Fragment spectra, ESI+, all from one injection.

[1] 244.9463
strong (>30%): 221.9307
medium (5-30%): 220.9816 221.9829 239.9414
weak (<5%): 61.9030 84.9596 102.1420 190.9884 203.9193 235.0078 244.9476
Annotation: Likely inorganic or metal-containing ion. (p = 0.80). Retention time: 1.3 min.

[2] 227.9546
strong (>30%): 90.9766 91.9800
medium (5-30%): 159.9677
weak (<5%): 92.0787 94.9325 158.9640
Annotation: Likely inorganic or metal-containing ion. (p = 0.80). Retention time: 1.4 min.

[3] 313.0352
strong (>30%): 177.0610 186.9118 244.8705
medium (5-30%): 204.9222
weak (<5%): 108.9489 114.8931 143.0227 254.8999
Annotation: Likely inorganic or metal-containing ion. (p = 0.80). Retention time: 1.4 min.

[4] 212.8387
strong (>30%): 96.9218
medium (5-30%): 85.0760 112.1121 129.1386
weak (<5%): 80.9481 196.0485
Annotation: Not annotated. Retention time: 1.5 min.

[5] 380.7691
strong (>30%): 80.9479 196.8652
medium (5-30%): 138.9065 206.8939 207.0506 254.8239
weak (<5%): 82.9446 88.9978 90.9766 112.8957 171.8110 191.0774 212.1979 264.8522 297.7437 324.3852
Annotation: Likely inorganic or metal-containing ion. (p = 0.80). Retention time: 1.5 min.

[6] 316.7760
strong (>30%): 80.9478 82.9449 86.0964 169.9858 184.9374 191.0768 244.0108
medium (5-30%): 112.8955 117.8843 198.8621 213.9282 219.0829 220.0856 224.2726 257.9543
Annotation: Likely inorganic or metal-containing ion. (p = 0.65). Retention time: 1.5 min.

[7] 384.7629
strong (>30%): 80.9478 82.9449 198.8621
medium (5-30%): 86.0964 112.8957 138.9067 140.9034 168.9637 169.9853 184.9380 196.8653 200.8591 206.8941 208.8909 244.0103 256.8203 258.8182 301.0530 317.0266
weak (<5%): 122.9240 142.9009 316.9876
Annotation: Likely inorganic or metal-containing ion. (p = 0.80). Retention time: 1.5 min.

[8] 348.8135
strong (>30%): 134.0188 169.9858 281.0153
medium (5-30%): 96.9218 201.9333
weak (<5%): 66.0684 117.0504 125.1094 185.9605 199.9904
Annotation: Likely inorganic or metal-containing ion. A better scan would help confirm this. (p = 0.78). Retention time: 1.5 min.

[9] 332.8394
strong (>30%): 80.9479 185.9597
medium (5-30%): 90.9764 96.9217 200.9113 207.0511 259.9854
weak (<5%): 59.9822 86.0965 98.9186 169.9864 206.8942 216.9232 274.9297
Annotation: Likely inorganic or metal-containing ion. (p = 0.65). Retention time: 1.5 min.

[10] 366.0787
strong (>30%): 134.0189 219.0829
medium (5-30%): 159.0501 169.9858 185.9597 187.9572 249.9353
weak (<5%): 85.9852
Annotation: Ranked ion formulas (unconfirmed): C12H20N3O6S2+ 0.09. Retention time: 1.5 min.

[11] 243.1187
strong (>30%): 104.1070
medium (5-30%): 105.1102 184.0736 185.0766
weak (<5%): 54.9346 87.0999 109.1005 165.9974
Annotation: Ranked ion formulas (unconfirmed): C7H19N2O7+ 0.21. Retention time: 1.6 min.

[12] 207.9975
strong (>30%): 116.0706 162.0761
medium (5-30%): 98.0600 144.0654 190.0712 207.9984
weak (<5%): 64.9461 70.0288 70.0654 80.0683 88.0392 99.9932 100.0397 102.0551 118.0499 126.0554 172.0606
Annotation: Unassigned. Retention time: 1.7 min.

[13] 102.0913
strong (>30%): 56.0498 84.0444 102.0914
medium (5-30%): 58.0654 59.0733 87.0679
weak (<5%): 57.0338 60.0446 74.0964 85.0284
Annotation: The ion is C5H12NO+. Retention time: 1.7 min.

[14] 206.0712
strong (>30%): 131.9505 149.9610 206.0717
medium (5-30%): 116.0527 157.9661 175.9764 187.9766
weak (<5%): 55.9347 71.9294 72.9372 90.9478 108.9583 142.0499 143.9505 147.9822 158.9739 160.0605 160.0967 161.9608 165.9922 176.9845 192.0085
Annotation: Small ions: 160.0967 C7H14NO3+. Retention time: 1.7 min.

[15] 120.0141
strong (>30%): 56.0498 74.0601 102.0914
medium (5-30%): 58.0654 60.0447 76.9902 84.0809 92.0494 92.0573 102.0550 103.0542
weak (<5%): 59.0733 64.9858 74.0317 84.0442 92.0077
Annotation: No confident match or formula. Retention time: 1.8 min.

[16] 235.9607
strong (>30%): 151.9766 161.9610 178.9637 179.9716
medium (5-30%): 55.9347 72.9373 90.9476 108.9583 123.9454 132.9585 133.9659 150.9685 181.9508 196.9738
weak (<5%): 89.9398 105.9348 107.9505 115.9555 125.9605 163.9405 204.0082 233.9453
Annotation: Likely inorganic or metal-containing ion. (p = 0.80). Retention time: 1.9 min.

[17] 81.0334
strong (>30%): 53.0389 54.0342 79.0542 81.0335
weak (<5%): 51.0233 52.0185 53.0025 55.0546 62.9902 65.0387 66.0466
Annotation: The ion is C5H5O+. Retention time: 1.9 min.

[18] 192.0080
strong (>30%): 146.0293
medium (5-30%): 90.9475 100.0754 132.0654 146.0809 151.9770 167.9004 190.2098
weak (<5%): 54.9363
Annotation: No confident match or formula. Retention time: 2.0 min.

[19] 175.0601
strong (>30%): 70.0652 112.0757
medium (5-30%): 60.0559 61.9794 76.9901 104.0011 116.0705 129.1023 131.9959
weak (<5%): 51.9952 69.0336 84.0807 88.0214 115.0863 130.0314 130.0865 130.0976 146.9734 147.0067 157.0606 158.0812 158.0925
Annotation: Small ions: 112.0757 C6H10NO+, 70.0652 C4H8N+. Commonly read as 70.0652 (proline immonium), though other structures fit. Retention time: 2.1 min.

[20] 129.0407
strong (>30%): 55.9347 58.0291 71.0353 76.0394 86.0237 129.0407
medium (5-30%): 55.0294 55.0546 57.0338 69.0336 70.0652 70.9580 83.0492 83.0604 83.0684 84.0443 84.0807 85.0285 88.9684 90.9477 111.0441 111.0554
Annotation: Likely formula C3H4N4O2 ([M+H]+, ion C3H5N4O2+). Retention time: 2.2 min.

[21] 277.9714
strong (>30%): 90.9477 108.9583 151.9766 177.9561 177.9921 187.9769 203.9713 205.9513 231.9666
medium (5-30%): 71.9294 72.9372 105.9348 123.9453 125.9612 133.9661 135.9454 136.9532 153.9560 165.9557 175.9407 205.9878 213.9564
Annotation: Likely inorganic or metal-containing ion. (p = 0.80). Retention time: 2.2 min.

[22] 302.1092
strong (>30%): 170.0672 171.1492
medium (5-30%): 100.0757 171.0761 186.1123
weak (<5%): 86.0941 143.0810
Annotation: Ion formula probably C10H16N5O6+. (p = 0.51). Retention time: 2.2 min.
Peak assignments: 100.0757 C5H10NO+; 143.0810 C6H11N2O2+; 170.0672 C5H8N5O2+; 171.0761 C7H11N2O3+

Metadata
Organism: Homo sapiens
This injection: method: LC-MS/MS positive, data-dependent MS2 setting IE1; material: cord serum
Study: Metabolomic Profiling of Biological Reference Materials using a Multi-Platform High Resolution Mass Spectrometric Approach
